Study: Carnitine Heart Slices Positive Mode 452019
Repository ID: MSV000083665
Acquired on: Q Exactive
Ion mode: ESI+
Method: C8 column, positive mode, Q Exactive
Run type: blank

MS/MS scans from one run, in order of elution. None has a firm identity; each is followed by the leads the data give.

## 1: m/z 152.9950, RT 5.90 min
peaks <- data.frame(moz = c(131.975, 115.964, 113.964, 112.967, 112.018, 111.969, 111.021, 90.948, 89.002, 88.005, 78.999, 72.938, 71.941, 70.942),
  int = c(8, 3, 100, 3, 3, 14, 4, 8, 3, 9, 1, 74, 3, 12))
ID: Reads as inorganic or metal-containing ion. Estimated probability 0.80.

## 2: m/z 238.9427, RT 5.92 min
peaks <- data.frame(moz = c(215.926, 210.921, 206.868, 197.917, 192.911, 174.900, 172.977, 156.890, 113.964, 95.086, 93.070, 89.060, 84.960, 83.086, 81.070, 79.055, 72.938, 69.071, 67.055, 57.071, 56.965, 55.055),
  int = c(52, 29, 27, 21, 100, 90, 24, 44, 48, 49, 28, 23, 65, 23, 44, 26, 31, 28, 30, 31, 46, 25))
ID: Ion formula probably C8H6Cl3O2+. Some main peaks are unassigned, so the spectrum may be mixed.

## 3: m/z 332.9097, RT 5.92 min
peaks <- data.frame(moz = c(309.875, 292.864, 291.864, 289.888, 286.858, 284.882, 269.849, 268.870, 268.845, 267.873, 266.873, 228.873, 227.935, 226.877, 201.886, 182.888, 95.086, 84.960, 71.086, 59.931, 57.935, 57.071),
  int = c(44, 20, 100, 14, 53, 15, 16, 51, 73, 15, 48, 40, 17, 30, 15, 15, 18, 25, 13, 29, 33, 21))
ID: Reads as inorganic or metal-containing ion. Estimated probability 0.80.

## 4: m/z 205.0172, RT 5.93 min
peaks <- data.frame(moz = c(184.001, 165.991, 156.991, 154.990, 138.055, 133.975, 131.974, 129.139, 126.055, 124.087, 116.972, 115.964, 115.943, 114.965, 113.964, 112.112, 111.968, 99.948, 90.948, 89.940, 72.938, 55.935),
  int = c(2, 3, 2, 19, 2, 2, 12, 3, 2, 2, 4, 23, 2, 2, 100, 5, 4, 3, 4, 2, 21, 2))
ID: Reads as inorganic or metal-containing ion. Estimated probability 0.80.

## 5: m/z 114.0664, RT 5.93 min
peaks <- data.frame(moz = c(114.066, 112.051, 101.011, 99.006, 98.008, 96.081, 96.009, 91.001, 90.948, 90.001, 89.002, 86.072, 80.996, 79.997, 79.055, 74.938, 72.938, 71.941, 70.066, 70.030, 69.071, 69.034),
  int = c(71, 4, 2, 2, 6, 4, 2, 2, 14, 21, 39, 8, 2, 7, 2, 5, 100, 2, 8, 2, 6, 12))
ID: Ion formula probably C4H8N3O+. Some main peaks are unassigned, so the spectrum may be mixed.

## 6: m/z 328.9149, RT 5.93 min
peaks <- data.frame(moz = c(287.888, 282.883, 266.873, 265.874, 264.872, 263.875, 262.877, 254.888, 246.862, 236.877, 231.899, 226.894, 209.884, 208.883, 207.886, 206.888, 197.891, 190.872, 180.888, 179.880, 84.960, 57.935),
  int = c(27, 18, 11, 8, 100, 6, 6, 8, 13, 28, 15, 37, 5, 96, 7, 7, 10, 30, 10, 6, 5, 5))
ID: Reads as inorganic or metal-containing ion. Estimated probability 0.80.

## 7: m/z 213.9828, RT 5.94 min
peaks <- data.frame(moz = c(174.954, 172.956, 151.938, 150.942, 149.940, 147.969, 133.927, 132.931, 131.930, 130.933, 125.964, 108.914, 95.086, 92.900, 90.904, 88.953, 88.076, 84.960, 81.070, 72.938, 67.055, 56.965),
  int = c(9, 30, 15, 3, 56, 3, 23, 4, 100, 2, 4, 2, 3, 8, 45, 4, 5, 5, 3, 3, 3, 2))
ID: Reads as inorganic or metal-containing ion. Estimated probability 0.80.

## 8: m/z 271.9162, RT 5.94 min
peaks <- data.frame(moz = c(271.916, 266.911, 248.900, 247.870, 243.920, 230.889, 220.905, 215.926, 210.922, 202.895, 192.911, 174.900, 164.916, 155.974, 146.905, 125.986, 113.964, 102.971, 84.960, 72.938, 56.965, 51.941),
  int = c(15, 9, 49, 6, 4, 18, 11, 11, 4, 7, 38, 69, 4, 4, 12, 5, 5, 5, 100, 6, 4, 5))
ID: Reads as inorganic or metal-containing ion. Estimated probability 0.80.

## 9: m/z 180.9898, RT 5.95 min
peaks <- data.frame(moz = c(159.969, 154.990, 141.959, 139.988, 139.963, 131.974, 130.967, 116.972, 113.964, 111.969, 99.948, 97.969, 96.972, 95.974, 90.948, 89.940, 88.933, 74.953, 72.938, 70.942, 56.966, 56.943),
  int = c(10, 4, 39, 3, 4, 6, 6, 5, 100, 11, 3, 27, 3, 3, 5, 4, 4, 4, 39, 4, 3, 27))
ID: Reads as inorganic or metal-containing ion. Estimated probability 0.80.

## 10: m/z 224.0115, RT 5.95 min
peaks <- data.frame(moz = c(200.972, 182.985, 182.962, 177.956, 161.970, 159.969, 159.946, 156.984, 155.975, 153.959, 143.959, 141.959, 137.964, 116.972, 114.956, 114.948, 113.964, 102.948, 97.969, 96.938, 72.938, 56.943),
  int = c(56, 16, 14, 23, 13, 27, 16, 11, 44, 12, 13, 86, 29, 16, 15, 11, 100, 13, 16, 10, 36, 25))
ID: Reads as inorganic or metal-containing ion. Estimated probability 0.80.

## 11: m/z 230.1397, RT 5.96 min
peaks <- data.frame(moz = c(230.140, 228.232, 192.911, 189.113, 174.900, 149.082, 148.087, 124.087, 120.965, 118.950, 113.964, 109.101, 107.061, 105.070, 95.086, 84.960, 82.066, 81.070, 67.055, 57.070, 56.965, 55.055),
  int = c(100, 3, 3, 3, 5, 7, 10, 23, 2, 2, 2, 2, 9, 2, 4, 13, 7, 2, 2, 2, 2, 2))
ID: Ion formula probably C12H16N5+. Estimated probability 0.79.
Peaks:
  230.140 precursor
  189.113 C10H13N4+ (C2H3N lost)
  149.082 C7H9N4+ (C5H7N lost)
  148.087 C8H10N3+ (C4H6N2 lost)
  124.087 C6H10N3+
  109.101 C8H13+
  107.061 C6H7N2+
  105.070 C8H9+
  95.086 C7H11+
  82.066 C5H8N+
  81.070 C6H9+
  67.055 C5H7+
  57.070 C4H9+
  55.055 C4H7+

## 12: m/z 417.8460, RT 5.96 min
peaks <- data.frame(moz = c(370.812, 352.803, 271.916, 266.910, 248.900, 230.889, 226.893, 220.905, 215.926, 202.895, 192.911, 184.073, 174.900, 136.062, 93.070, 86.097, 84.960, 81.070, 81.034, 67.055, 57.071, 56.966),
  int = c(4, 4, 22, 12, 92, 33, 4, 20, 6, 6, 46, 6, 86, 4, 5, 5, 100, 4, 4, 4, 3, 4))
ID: Reads as inorganic or metal-containing ion. Estimated probability 0.80.

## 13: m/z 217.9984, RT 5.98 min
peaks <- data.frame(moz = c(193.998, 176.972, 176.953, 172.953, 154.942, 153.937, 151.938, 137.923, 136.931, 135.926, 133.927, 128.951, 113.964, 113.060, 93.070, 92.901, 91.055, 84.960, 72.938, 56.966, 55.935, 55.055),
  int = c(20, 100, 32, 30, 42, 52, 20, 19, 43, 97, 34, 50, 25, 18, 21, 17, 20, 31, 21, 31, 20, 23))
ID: Reads as inorganic or metal-containing ion. Estimated probability 0.80.

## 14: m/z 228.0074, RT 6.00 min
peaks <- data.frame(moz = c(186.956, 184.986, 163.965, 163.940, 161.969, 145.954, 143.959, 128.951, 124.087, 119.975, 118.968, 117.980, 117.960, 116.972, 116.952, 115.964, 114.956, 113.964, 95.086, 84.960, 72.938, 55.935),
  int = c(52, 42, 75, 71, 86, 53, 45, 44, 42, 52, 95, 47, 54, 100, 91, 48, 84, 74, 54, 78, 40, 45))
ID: Reads as inorganic or metal-containing ion. Estimated probability 0.80.

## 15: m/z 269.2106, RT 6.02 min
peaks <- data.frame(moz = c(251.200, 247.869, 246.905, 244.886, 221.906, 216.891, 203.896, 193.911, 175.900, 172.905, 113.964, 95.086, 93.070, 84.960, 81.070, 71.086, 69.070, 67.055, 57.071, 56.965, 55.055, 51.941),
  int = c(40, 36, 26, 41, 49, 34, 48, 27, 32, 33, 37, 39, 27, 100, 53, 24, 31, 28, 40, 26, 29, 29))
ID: The ion is C16H29O3+. This scan alone may not settle the call. Some main peaks are unassigned, so the spectrum may be mixed.

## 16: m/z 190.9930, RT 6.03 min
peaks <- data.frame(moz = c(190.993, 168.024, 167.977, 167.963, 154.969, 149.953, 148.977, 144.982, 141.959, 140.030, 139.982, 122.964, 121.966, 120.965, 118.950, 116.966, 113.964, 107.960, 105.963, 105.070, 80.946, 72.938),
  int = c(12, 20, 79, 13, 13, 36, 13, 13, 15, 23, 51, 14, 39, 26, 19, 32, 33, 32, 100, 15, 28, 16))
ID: Reads as inorganic or metal-containing ion. Estimated probability 0.80.

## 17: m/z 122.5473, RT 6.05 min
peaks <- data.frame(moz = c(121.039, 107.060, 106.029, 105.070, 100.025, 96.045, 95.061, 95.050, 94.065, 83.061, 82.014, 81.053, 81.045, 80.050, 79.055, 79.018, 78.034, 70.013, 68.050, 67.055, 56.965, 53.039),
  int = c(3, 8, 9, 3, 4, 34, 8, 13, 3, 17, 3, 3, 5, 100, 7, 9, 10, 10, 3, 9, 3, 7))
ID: No annotation.

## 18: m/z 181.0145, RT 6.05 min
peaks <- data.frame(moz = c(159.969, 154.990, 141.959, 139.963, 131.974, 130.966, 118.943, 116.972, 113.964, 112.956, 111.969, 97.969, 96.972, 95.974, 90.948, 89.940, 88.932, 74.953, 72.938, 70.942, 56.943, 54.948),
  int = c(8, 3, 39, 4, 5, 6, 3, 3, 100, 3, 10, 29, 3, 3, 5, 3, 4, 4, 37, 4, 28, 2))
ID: Reads as inorganic or metal-containing ion. Estimated probability 0.80.

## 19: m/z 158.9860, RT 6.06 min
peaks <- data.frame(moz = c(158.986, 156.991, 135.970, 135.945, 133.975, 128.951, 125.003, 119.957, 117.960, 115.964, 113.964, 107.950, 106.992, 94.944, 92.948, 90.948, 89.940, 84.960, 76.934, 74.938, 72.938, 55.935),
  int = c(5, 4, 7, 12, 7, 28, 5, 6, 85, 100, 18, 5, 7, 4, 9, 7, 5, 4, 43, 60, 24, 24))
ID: Reads as inorganic or metal-containing ion. Estimated probability 0.80.

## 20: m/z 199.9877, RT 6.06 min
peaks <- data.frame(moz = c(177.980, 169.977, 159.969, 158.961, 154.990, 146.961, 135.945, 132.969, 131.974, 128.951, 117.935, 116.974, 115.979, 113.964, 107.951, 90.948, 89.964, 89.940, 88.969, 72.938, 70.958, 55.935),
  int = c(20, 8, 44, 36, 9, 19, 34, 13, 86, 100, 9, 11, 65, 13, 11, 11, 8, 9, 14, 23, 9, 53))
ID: Reads as inorganic or metal-containing ion. Estimated probability 0.80.

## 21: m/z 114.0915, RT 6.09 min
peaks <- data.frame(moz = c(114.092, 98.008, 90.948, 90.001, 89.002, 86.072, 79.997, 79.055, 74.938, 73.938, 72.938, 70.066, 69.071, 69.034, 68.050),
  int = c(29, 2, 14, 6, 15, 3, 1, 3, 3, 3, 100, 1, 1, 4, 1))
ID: Ion formula probably C6H12NO+. Some main peaks are unassigned, so the spectrum may be mixed.

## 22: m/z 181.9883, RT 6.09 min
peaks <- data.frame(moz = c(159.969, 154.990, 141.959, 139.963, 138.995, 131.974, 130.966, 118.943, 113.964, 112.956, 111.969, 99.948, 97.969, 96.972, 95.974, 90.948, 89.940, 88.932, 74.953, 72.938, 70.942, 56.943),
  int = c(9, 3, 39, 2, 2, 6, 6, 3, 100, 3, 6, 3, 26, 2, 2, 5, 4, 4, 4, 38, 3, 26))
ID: Reads as inorganic or metal-containing ion. Estimated probability 0.80.
